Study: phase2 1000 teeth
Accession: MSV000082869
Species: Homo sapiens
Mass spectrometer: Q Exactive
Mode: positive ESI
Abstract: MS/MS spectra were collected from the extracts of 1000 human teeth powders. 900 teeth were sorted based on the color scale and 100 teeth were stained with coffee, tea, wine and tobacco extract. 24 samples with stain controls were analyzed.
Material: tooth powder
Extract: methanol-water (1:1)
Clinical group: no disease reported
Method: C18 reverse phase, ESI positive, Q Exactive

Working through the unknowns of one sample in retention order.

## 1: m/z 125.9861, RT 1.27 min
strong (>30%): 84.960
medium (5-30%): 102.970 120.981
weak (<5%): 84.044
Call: Probably not a sample metabolite as such: calcium adduct ion, CaC3H4NO2+.

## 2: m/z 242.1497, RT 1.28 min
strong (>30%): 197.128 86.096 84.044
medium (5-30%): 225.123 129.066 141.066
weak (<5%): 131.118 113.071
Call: Precursor loses NH3 to 225.123, CH3NO to 197.128. Main product ions: 197.128 C10H17N2O2+, 86.096 C5H12N+, 84.044 C4H6NO+. Tentatively CC(C)CC1NC(=O)C(CCC(N)=O)NC1=O or a related isomer (C11H19N3O3, [M+H]+).
Possible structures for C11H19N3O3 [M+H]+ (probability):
CC(C)CC1NC(=O)C(CCC(N)=O)NC1=O: 0.63
3-(5-butan-2-yl-3,6-dioxopiperazin-2-yl)propanamide, CCC(C)C1NC(=O)C(CCC(N)=O)NC1=O (in silico): 0.03
something else: 0.34

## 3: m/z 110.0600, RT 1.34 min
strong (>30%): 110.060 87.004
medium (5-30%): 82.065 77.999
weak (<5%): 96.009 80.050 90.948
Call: Precursor loses CO to 82.065. Tentative composition C6H8NO+.

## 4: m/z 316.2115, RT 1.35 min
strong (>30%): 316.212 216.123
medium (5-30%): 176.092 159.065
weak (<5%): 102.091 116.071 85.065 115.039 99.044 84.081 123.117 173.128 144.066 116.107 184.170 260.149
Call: Assigned ions: 216.123 C10H18NO4+, 176.092 C7H14NO4+, 159.065 C7H11O4+, 116.071 C5H10NO2+, 102.091 C5H12NO+, 85.065 C5H9O+. Tentatively COC(=O)CCC(=O)OCCN1C(C)(C)CC(O)CC1(C)C (C16H29NO5, [M+H]+).
Possible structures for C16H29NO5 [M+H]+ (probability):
COC(=O)CCC(=O)OCCN1C(C)(C)CC(O)CC1(C)C: 0.66
C=C(CC(=O)OC)OOCCN1C(C)(C)CC(O)CC1(C)C: 0.06
COC(=O)CCC(=O)OCCN1C(C)(C)CCC(O)C1(C)C: 0.03
something else: 0.25

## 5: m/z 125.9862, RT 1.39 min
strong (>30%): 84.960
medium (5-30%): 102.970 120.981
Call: Probably not a sample metabolite as such: calcium adduct ion, CaC3H4NO2+.

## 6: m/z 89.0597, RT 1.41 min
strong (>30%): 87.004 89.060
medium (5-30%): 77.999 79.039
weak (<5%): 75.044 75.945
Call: Composition C4H9O2+; not identified further. A better scan would help confirm this.

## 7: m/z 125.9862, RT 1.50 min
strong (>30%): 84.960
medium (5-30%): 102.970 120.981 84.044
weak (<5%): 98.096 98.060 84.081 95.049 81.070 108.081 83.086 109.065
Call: Probably not a sample metabolite as such: calcium adduct ion, CaC3H4NO2+.

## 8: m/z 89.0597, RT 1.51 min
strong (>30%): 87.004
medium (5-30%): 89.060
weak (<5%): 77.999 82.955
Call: Tentative composition C4H9O2+. A better scan would help confirm this.

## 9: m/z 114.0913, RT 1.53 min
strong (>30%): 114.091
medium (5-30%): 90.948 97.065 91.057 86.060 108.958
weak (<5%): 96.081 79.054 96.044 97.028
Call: Precursor loses NH3 to 97.065, H2O to 96.081, C2H4 to 86.060, H2O + NH3 to 79.054. Fragment formulas: 97.065 C6H9O+, 96.081 C6H10N+, 86.060 C4H8NO+, 79.054 C6H7+. Composition C6H12NO+; not identified further.

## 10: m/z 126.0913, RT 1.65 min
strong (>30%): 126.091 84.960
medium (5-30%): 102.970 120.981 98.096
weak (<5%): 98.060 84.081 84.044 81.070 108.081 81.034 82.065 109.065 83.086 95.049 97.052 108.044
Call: Assigned ions: 98.096 C6H12N+, 98.060 C5H8NO+, 84.081 C5H10N+. Composition C7H12NO+; not identified further.

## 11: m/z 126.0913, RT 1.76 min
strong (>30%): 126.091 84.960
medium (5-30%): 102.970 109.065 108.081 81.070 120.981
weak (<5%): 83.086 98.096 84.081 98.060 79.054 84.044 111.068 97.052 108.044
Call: Precursor loses NH3 to 109.065, H2O to 108.081, HNCO to 83.086, CH3NO to 81.070. Fragments: 109.065 C7H9O+, 108.081 C7H10N+. Likely formula C7H11NO ([M+H]+, ion C7H12NO+).

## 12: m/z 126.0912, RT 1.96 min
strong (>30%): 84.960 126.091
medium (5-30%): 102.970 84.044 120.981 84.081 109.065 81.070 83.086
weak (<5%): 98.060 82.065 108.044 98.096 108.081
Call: Precursor loses C2H2O to 84.081, C3H6 to 84.044. Peaks explained: 109.065 C7H9O+, 98.060 C5H8NO+, 84.081 C5H10N+, 84.044 C4H6NO+, 83.086 C6H11+, 81.070 C6H9+. Composition C7H12NO+; not identified further. Some main peaks are unassigned, so the spectrum may be mixed.

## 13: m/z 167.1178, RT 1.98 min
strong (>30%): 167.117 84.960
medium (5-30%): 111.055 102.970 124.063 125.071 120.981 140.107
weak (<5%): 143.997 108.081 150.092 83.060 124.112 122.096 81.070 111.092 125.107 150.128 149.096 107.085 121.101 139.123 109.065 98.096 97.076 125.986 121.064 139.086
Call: Precursor loses HCN to 140.107, C3H6 to 125.071, C4H8 to 111.055. Fragment formulas: 125.071 C6H9N2O+, 111.055 C5H7N2O+. Tentative composition C9H15N2O+.

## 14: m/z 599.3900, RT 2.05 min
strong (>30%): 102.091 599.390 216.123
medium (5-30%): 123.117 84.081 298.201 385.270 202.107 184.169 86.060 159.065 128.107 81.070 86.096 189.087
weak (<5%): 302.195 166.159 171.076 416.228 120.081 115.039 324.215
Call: By mass alone: 123.117 C9H15+, 102.091 C5H12NO+, 84.081 C5H10N+. Possible markers: 84.081 (lysine or pipecolate immonium). Formula candidates: C31H55N2O9+ (score 0.49, explains 100%).

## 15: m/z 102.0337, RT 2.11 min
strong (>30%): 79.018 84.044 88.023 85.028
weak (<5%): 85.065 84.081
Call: Unknown.

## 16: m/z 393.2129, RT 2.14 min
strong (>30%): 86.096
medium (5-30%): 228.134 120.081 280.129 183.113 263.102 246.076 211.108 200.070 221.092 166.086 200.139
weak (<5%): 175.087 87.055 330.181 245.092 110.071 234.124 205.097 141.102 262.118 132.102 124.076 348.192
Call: Assigned ions: 228.134 C10H18N3O3+, 86.096 C5H12N+. Tentatively Leu-Asn-Phe, CC(C)CC(N)C(=O)NC(CC(N)=O)C(=O)NC(Cc1ccccc1)C(=O)O or a related isomer (C19H28N4O5, [M+H]+). Class: Polypeptides.
Possible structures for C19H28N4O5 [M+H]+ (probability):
Leu-Asn-Phe, CC(C)CC(N)C(=O)NC(CC(N)=O)C(=O)NC(Cc1ccccc1)C(=O)O: 0.30
Ile-Asn-Phe, CCC(C)C(N)C(=O)NC(CC(N)=O)C(=O)NC(Cc1ccccc1)C(=O)O: 0.10
something else: 0.60

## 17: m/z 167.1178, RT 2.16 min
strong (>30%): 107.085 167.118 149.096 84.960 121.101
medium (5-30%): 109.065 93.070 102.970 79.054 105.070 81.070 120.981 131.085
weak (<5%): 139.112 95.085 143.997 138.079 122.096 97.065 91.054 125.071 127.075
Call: Peaks explained: 109.065 C7H9O+, 107.085 C8H11+, 93.070 C7H9+, 79.054 C6H7+. Likely formula C9H14N2O ([M+H]+, ion C9H15N2O+).

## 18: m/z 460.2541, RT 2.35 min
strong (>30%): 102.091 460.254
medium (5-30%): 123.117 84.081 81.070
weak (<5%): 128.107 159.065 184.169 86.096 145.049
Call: Tentative composition C22H38NO9+. A better scan would help confirm this.

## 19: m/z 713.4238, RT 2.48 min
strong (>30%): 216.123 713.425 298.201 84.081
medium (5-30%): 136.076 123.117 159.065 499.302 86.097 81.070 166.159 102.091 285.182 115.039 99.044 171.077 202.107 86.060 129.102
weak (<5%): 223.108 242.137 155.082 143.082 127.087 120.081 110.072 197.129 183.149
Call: Peaks explained: 298.201 C16H28NO4+, 216.123 C10H18NO4+, 159.065 C7H11O4+, 136.076 C8H10NO+, 123.117 C9H15+, 84.081 C5H10N+. Tentative composition C36H61N2O12+.
